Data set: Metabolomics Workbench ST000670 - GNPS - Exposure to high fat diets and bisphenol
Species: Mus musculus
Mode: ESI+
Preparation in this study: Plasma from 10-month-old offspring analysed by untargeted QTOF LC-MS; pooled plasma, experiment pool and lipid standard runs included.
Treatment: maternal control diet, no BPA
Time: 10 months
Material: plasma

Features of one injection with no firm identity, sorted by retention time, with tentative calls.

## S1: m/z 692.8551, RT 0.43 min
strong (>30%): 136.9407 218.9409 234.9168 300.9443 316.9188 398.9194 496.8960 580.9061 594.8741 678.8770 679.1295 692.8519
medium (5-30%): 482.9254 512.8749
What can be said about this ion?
Reads as inorganic or metal-containing ion. A better scan would help confirm this. Estimated probability 0.74.

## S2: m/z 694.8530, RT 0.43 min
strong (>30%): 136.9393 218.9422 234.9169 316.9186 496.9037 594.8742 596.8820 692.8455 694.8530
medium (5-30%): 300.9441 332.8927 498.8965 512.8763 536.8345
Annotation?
Reads as inorganic or metal-containing ion. Estimated probability 0.80.

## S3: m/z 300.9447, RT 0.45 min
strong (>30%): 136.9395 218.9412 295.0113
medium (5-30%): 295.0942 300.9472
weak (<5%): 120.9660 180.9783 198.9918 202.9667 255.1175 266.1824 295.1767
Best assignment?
Reads as inorganic or metal-containing ion. Estimated probability 0.80.

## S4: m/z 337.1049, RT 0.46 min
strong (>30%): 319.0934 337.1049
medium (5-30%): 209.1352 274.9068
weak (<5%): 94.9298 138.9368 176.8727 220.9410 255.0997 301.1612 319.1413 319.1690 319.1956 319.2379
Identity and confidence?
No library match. Ranked ion formulas (unconfirmed): C18H18NaO5+ (31% of fragment height). Precursor loses H2O to 319.0934.

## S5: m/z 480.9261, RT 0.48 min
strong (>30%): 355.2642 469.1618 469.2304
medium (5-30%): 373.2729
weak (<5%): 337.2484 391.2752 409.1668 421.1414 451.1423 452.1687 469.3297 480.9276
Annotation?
Reads as inorganic or metal-containing ion. A better scan would help confirm this. Estimated probability 0.72.

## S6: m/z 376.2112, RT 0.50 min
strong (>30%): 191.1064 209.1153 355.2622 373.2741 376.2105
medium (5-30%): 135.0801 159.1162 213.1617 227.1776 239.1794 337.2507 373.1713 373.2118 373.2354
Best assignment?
Ion formula C21H30NO5+; adduct and structure open. Much of the strong signal is not assigned to this ion.

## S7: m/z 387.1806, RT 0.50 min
strong (>30%): 105.0695 [C8H9+] 355.2598 376.2087 387.1803 [C22H27O6+ precursor]
medium (5-30%): 121.0639 [C8H9O+] 135.0790 191.1060 [C12H15O2+] 209.1173 [C12H17O3+] 267.1182 [C21H15+] 281.0985 373.2720 376.1294
weak (<5%): 119.0472 373.1754
Best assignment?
[M+H]+ of C22H26O6; best candidate, uncertain: Cc1ccc(C2OC3COC(c4ccc(C)cc4)OC3C(C(O)CO)O2)cc1. Estimated probability 0.50.
Ranked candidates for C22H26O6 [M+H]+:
  Cc1ccc(C2OC3COC(c4ccc(C)cc4)OC3C(C(O)CO)O2)cc1, p=0.50
  Cc1ccc(C2OC3COC(c4ccccc4C)OC3C(C(O)CO)O2)cc1, p=0.05
  Cc1cccc(C2OC3COC(c4cccc(C)c4)OC3C(C(O)CO)O2)c1, p=0.04
  none of these, p=0.41

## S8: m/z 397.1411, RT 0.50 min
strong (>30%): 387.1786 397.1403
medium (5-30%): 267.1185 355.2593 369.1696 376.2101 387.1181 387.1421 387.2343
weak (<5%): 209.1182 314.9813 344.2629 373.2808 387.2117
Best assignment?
Ion formula C21H26KO5+; adduct and structure open. Another ion of the same compound would help confirm this.

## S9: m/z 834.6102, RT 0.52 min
strong (>30%): 373.2735 [C24H37O3+] 426.3197 [C24H44NO5+] 505.3305 817.5803 [C48H81O10+ (NH3 lost)] 834.6069 [C48H84NO10+ precursor]
medium (5-30%): 355.2613 [C24H35O2+] 391.2853 [C24H39O4+] 425.1330 426.1375 [C19H24NO10+] 453.1674 505.2094 799.5670 [C48H79O9+ (H2O + NH3 lost)]
weak (<5%): 463.2668
What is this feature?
Ion formula probably C48H84NO10+. Another ion of the same compound would help confirm this. Estimated probability 0.76.

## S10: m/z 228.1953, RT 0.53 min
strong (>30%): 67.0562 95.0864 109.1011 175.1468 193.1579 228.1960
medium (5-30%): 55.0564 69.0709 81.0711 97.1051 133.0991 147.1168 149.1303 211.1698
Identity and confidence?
Ion formula C13H26NO2+; adduct and structure open.

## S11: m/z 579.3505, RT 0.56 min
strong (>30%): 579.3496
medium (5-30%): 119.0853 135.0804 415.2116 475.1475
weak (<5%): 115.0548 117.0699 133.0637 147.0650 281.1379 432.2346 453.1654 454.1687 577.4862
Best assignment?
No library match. Formula: undetermined. Fragments with one fitting formula: 119.0853 C9H11+, 117.0699 C9H9+.

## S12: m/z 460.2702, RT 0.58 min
strong (>30%): 119.0854 [C9H11+] 415.2101 [C24H31O6+ (C2H7N lost)] 460.2679 [C26H38NO6+ precursor]
medium (5-30%): 135.0796 [C9H11O+] 281.1372 [C15H21O5+] 437.1920
weak (<5%): 129.0542 147.0641 295.1157 397.1996
Which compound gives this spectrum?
Ion formula probably C26H38NO6+. Estimated probability 0.59.

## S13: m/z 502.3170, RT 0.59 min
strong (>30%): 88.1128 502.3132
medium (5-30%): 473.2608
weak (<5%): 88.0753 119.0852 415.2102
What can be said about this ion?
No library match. Ranked ion formulas (unconfirmed): C29H44NO6+ (75% of fragment height). Fragments with one fitting formula: 88.1128 C5H14N+, 88.0753 C4H10NO+.

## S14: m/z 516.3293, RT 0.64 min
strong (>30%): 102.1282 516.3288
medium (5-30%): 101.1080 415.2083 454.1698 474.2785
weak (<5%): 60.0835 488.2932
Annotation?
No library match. Formula: undetermined. Fragments with one fitting formula: 102.1282 C6H16N+, 101.1080 C5H13N2+.

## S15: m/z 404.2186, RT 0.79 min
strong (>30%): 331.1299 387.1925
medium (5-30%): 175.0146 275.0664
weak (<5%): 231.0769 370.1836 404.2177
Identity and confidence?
Reads as metal adduct ion. Estimated probability 0.57.

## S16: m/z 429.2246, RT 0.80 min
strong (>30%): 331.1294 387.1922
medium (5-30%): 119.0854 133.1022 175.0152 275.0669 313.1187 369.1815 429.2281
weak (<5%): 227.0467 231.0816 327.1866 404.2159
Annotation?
Ion formula probably C25H33O6+. A better scan would help confirm this. Much of the strong signal is not assigned to this ion.

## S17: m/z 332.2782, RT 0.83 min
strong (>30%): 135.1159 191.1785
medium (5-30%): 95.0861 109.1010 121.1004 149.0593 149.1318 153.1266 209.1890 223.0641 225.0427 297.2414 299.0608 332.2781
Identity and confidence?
C18H38NO4+; most likely C18H34O4 as [M+NH4]+. No structure assigned.

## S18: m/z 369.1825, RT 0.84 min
strong (>30%): 313.1185 [C17H17N2O4+ (C4H8 lost)] 369.1822 [C21H25N2O4+ precursor]
medium (5-30%): 83.0498 [C5H7O+] 175.0149 257.0571 [C13H9N2O4+]
weak (<5%): 133.0635 173.0960 191.1778 227.0454 332.2784
What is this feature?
Ion formula probably C21H25N2O4+. Estimated probability 0.73.

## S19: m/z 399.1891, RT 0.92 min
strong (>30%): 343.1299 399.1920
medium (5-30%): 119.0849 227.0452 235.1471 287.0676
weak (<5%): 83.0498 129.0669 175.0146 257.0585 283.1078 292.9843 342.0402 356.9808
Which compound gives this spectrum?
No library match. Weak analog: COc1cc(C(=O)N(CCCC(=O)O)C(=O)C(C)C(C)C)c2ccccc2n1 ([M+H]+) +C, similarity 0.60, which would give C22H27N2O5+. Formula: undetermined. Fragments with one fitting formula: 119.0849 C9H11+.

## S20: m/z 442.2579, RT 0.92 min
strong (>30%): 119.0850 [C9H11+] 442.2584 [C26H36NO5+ precursor]
medium (5-30%): 263.1277 [C15H19O4+] 397.2002 [C24H29O5+ (C2H7N lost)]
weak (<5%): 129.0553 133.0641 [C9H9O+] 135.0803 [C9H11O+] 157.0990 207.1018 [C12H15O3+] 217.1199 247.1347 343.1323 399.1934 425.3092
Which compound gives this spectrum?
Ion formula probably C26H36NO5+. Estimated probability 0.56.

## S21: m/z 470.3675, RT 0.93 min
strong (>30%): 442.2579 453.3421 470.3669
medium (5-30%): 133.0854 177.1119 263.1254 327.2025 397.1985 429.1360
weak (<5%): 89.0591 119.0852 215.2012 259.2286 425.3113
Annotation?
Ion formula probably C23H52NO8+. The call may need more than this one scan.

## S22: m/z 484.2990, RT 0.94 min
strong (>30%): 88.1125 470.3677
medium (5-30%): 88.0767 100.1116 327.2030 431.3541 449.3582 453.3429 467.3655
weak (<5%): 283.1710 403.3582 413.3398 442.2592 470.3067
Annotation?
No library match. Formula: undetermined. Fragments with one fitting formula: 100.1116 C6H14N+, 88.1125 C5H14N+, 88.0767 C4H10NO+.

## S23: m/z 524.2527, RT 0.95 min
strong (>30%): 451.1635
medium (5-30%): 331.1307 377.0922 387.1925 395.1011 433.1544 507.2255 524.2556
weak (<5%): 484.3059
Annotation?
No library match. Formula: undetermined.

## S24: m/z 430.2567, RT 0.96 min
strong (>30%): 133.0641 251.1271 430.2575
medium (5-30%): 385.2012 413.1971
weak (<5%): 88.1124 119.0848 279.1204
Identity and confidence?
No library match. Ranked ion formulas (unconfirmed): C25H36NO5+ (79% of fragment height).

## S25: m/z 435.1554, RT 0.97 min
strong (>30%): 435.1564 [C24H28KO5+ precursor]
medium (5-30%): 133.0647 [C9H9O+] 251.1265 [C14H19O4+] 430.2583
weak (<5%): 119.0863 [C9H11+] 120.0891 136.0825 375.1700 385.2020 394.1864 413.1943 413.3267 417.3274 418.2241
Annotation?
Ion formula probably C24H28KO5+. Another ion of the same compound would help confirm this. Estimated probability 0.72.

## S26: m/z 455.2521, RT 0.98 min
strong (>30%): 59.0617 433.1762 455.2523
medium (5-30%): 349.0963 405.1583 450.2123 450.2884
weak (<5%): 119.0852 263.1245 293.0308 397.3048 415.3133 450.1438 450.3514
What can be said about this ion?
Ion formula probably C26H35N2O5+. Another ion of the same compound would help confirm this.

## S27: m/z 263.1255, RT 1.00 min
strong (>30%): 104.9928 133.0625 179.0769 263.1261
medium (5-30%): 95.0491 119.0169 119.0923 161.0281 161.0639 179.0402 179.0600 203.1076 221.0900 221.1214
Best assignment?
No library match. Formula: undetermined.

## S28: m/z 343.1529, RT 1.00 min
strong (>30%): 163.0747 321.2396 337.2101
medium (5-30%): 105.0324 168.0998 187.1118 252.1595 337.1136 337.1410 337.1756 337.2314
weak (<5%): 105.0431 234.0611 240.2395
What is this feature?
[M+H]+ of C20H22O5; best candidate, uncertain: Di(propylene glycol) dibenzoate, CC(COCC(C)OC(=O)c1ccccc1)OC(=O)c1ccccc1.

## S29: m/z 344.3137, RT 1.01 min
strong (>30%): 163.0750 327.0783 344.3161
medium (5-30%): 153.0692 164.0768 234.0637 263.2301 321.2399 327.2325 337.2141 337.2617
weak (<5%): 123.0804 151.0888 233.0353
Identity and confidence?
Ion formula probably C20H42NO3+. A better scan would help confirm this. Much of the strong signal is not assigned to this ion.
